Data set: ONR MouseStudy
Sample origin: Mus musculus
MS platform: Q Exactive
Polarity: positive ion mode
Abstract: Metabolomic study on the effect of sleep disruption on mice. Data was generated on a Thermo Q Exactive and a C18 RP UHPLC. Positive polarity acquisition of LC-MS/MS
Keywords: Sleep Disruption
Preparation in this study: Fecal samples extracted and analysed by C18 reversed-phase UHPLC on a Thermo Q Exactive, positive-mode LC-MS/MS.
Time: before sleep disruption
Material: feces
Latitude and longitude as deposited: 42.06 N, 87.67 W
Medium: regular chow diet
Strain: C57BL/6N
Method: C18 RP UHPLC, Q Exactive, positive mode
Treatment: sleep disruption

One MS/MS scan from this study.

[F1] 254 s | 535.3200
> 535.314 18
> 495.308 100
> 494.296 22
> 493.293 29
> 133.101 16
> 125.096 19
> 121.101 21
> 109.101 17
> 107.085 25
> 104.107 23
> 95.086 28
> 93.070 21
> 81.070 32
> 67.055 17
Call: Small ions: 109.101 C8H13+, 107.085 C8H11+, 104.107 C5H14NO+, 95.086 C7H11+, 93.070 C7H9+, 81.070 C6H9+, 67.055 C5H7+. Commonly read as 104.107 (choline), though other structures fit. No formula scored well. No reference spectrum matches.
